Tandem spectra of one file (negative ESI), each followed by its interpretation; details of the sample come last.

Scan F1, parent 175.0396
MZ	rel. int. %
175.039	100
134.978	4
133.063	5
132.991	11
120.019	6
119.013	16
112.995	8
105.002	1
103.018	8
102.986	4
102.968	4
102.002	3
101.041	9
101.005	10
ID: Tentative composition C10H7O3-. This scan alone may not settle the call. RT 187 s. Collision energy 12.

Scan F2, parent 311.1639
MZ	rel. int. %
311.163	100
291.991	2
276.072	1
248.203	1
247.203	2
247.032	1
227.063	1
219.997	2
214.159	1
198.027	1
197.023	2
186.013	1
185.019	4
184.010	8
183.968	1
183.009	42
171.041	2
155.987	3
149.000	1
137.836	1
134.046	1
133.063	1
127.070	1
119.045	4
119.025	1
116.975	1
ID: Tentative composition C20H23O3-. This scan alone may not settle the call. RT 192 s. Collision energy 22.

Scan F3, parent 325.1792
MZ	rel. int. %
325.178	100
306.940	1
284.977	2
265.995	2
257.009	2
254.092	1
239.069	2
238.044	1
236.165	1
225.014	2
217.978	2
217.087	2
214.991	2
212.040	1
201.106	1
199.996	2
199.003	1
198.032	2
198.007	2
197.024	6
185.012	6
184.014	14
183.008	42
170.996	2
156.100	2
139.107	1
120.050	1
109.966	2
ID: Tentative composition C21H25O3-. This scan alone may not settle the call. RT 192 s. Collision energy 24.

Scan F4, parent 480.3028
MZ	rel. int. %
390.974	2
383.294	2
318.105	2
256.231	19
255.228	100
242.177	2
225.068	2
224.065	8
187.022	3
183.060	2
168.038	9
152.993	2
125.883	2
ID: Tentative composition C23H47NO7P-. Much of the strong signal is not assigned to this ion. RT 197 s. Collision energy 36.

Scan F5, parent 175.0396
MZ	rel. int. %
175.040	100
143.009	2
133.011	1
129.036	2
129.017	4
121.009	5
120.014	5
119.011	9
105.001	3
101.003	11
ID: Likely calcium adduct ion: CaC4H11N2O3-. This scan alone may not settle the call. RT 198 s. Collision energy 12.

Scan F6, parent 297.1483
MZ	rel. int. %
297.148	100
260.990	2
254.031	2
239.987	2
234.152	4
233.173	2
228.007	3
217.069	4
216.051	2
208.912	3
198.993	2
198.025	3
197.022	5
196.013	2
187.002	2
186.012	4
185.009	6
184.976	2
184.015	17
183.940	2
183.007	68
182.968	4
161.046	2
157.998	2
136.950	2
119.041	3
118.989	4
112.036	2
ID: Ranked ion formulas (unconfirmed): C19H21O3- 0.81. The first would be C19H22O3 as [M-H]-. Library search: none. RT 198 s. Collision energy 21.

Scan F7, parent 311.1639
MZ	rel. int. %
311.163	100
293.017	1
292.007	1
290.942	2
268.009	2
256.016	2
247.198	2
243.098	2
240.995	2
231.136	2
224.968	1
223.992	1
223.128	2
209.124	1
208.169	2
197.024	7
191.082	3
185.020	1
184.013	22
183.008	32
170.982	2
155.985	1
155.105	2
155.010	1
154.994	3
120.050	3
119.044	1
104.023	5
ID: Tentative composition C20H23O3-. This scan alone may not settle the call. RT 202 s. Collision energy 22.

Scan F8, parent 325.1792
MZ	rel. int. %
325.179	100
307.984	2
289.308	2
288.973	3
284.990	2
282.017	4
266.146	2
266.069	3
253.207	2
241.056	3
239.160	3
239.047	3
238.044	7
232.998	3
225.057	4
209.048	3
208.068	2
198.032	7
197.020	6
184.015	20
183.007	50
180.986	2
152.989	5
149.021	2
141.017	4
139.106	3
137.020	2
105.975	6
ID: Ranked ion formulas (unconfirmed): C21H25O3- 0.17. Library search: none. RT 203 s. Collision energy 24.

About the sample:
Source: Homo sapiens
MS platform: Agilent 6550 QTOF
Clinical group: unexplained infertility
Method: HILIC negative mode
Material: follicular fluid
Sample: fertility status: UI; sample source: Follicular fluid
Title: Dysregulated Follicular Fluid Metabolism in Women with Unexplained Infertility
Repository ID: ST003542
